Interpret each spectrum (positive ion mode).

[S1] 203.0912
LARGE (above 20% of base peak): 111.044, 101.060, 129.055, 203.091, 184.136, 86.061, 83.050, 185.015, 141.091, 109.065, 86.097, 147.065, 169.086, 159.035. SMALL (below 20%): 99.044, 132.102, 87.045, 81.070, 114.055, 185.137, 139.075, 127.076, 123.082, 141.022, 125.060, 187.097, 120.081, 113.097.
Neutral losses: CH2O2 + H2O to 139.075. Low-mass fragments fit 129.055 C6H9O3+, 127.076 C7H11O2+, 125.060 C7H9O2+, 113.097 C7H13O+, 111.044 C6H7O2+, 109.065 C7H9O+, 101.060 C5H9O2+, 99.044 C5H7O2+, 86.061 C4H8NO+, 83.050 C5H7O+, 81.070 C6H9+. No formula scored well. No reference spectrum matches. Eluted at 48 s.

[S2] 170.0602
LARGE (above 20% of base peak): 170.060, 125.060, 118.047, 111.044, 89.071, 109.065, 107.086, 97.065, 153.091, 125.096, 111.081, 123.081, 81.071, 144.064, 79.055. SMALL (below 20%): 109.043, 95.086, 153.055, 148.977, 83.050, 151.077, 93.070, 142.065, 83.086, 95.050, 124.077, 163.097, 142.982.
Composition C11H8NO+; not identified further. This ion alone may not settle the call. Much of the strong signal is not assigned to this ion. Eluted at 61 s.

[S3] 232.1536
LARGE (above 20% of base peak): 86.097 [C5H12N+], 85.029 [C4H5O2+]. SMALL (below 20%): 232.158 [C11H22NO4+ (precursor)], 132.102 [C6H14NO2+], 87.100, 97.066, 99.046, 214.147, 132.031, 95.051, 187.147, 199.100, 185.168, 81.071, 173.083, 144.104, 151.979, 181.088, 137.062, 140.109, 94.066, 83.050, 188.120, 118.088, 146.046.
Composition C11H22NO4+; not identified further. A better scan would help confirm this. Eluted at 52 s.

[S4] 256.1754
LARGE (above 20% of base peak): 89.060 [C4H9O2+], 239.149 [C10H23O6+ (loss of NH3)], 133.086 [C6H13O3+], 140.068. SMALL (below 20%): 240.158, 177.112 [C8H17O4+ (loss of C2H9NO2)], 123.117 [C9H15+], 239.127, 151.097 [C6H15O4+], 228.186, 109.066, 134.091, 90.064, 197.105, 99.046, 107.087, 81.071, 84.082.
[M+NH4]+ of C10H22O6, probably pentaethylene glycol, OCCOCCOCCOCCOCCO. Likely class: Organooxygen compounds. Eluted at 56 s.
Ranked candidates for C10H22O6 [M+NH4]+: pentaethylene glycol, OCCOCCOCCOCCOCCO: 80% | other: 20%

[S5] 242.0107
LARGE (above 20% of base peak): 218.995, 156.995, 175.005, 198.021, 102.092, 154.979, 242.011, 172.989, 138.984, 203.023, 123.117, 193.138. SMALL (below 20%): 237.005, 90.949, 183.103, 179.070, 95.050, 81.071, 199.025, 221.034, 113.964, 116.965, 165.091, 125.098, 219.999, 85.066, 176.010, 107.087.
Reads as iron adduct ion (FeC8H12NO4+). Eluted at 56 s.

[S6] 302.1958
LARGE (above 20% of base peak): 102.092 [C5H12NO+], 302.196 [C15H28NO5+ (precursor)], 123.117 [C9H15+]. SMALL (below 20%): 151.039 [C8H7O3+], 86.097 [C5H12N+], 123.044 [C7H7O2+], 84.081 [C5H10N+ tetrahydropyridinium (piperidine type)], 81.070 [C6H9+], 159.113, 103.095, 132.102 [C6H14NO2+], 145.097.
[M+H]+ of C15H27NO5, probably CC1(C)CC(OC(=O)CCC(=O)O)CC(C)(C)N1CCO. Eluted at 57 s.
Ranked candidates for C15H27NO5 [M+H]+: CC1(C)CC(OC(=O)CCC(=O)O)CC(C)(C)N1CCO: 70% | other: 30%

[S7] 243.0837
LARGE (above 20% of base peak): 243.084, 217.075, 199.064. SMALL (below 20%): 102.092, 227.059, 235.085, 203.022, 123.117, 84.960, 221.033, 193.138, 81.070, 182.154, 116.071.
No formula scored well. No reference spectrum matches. Eluted at 59 s.

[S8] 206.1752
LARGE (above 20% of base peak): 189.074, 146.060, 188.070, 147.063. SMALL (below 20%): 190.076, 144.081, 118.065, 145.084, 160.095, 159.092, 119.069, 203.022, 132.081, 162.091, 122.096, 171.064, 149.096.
Tentative composition C10H24NO3+. Much of the strong signal is not assigned to this ion. Eluted at 55 s.

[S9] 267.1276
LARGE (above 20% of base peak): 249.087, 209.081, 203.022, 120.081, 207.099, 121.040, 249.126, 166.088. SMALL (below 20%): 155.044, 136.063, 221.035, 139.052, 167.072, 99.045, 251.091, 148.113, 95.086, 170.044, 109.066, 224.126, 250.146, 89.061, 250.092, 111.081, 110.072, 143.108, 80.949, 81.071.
Low-mass fragments fit 148.113 C10H14N+, 143.108 C8H15O2+, 120.081 C8H10N+, 111.081 C7H11O+, 109.066 C7H9O+, 95.086 C7H11+. No formula scored well. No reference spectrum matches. Eluted at 51 s.

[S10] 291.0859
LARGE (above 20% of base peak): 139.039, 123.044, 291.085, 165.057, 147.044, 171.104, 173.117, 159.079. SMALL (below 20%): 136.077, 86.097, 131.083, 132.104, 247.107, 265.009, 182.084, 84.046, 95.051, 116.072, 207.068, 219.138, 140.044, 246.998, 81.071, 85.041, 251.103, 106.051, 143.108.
Low-mass fragments fit 123.044 C7H7O2+, 86.097 C5H12N+. No formula scored well. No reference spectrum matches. Eluted at 58 s.

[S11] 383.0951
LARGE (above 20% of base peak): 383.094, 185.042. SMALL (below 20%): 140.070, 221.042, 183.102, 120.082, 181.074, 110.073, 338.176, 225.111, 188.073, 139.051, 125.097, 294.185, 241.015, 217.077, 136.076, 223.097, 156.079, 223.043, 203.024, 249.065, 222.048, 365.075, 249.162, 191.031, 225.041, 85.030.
Neutral losses: C6H10O5 to 221.042. Low-mass fragments fit 136.076 C8H10NO+. No formula scored well. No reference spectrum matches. Eluted at 60 s.

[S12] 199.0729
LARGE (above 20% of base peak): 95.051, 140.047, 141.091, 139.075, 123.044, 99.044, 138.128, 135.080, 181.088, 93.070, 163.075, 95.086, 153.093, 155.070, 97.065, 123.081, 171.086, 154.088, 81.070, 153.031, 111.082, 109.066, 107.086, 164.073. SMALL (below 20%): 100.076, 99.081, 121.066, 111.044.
Neutral losses: C2H6O to 153.031. Low-mass fragments fit 123.044 C7H7O2+, 111.044 C6H7O2+, 107.086 C8H11+, 100.076 C5H10NO+, 99.081 C6H11O+, 99.044 C5H7O2+, 97.065 C6H9O+, 95.086 C7H11+, 93.070 C7H9+, 81.070 C6H9+. No formula scored well. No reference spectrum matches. Eluted at 55 s.

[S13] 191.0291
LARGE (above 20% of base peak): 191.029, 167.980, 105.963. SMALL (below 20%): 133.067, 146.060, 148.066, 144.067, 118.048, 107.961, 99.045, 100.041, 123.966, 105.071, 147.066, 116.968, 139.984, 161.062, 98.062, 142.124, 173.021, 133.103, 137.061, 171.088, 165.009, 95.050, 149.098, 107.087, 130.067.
No formula scored well. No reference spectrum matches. Eluted at 56 s.

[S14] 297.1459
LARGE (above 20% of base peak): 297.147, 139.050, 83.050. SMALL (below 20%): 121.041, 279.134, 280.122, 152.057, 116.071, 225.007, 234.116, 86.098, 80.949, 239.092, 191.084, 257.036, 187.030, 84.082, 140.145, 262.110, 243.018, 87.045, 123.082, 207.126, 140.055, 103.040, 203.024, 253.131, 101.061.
Low-mass fragments fit 139.050 C6H7N2O2+, 116.071 C5H10NO2+, 87.045 C4H7O2+, 83.050 C5H7O+. No formula scored well. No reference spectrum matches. Eluted at 50 s.

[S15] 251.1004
LARGE (above 20% of base peak): 251.100 [C10H16N2NaO4+ (precursor)], 166.086 [C9H12NO2+ (loss of CH4NNaO2)], 120.081 [C8H10N+], 235.108. SMALL (below 20%): 125.096, 207.116, 121.040 [C6H5N2O+], 143.107 [C8H15O2+], 152.032 [C5H7NNaO3+ (loss of C5H9NO)], 171.086, 193.086, 163.097 [C7H15O4+ (loss of C3HN2Na)], 107.087, 183.099 [C8H16NaO3+ (loss of C2N2O)], 103.039 [C4H7O3+], 180.093, 97.065 [C6H9O+], 89.061, 139.052.
Likely formula C10H16N2O4 ([M+Na]+, ion C10H16N2NaO4+). A better scan would help confirm this. Eluted at 59 s.
Ranked candidates for C10H16N2O4 [M+Na]+: Pyroglutamylvaline, CC(C)C(NC(=O)C1CCC(=O)N1)C(=O)O: 23% | other: 77%

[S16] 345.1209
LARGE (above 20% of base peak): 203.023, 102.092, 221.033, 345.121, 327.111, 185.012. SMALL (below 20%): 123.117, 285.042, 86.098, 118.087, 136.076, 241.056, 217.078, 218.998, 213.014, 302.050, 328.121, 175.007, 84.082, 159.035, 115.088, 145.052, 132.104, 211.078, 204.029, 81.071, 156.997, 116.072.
Neutral losses: H2O to 327.111. Candidate ion formulas, none certain: C14H22N2O6P+, score 0.78. The first would be C14H21N2O6P as [M+H]+. Assuming C14H22N2O6P+: peaks explained: 327.111 C14H20N2O5P+, 221.033 C6H10N2O5P+, 203.023 C6H8N2O4P+, 185.012 C6H6N2O3P+, 136.076 C8H10NO+, 123.117 C9H15+, 118.087 C5H12NO2+, 102.092 C5H12NO+. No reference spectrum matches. Eluted at 53 s.

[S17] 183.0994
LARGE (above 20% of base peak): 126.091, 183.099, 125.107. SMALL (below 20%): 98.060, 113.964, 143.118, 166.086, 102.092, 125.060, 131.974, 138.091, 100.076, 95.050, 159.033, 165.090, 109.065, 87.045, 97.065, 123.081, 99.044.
Tentative composition C6H11N6O+. A better scan would help confirm this. Eluted at 49 s.

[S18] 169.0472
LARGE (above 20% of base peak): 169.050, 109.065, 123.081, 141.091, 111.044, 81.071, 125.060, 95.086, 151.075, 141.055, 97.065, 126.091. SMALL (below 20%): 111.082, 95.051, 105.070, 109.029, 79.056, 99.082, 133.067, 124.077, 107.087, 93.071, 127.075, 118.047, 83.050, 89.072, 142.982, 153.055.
Low-mass fragments fit 97.065 C6H9O+, 83.050 C5H7O+. No formula scored well. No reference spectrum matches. Eluted at 56 s.

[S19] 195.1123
LARGE (above 20% of base peak): 195.113 [C10H15N2O2+ (precursor)]. SMALL (below 20%): 138.115, 98.060 [C5H8NO+ (loss of C5H7NO)], 89.060, 123.092, 139.124 [C8H15N2+ (loss of C2O2)], 138.066, 133.086, 137.060 [C8H9O2+ (loss of C2H6N2)], 137.109, 165.055, 109.065 [C7H9O+ (loss of C3H6N2O)], 135.044 [C8H7O2+ (loss of C2H8N2)], 153.055, 179.069, 110.084, 152.131, 151.076 [C9H11O2+ (loss of CH4N2)], 151.039, 123.082, 135.081 [C9H11O+ (loss of CH4N2O)], 95.050, 109.960, 178.125, 93.070 [C7H9+], 125.060 [C7H9O2+ (loss of C3H6N2)], 149.098, 154.035.
Tentative composition C10H15N2O2+. This spectrum alone may not be enough to confirm it. Eluted at 49 s.

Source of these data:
Species: Homo sapiens
Acquired on: Q Exactive
Preparation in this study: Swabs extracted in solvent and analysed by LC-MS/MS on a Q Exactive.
Study design: Swabs were taken from the skin of three volunteers and from surfaces of a car to map the chemistry of human habitats. The design compares body sites and car surfaces, with blanks as controls.
Material: skin swab
Project: MS Group 3 through 3
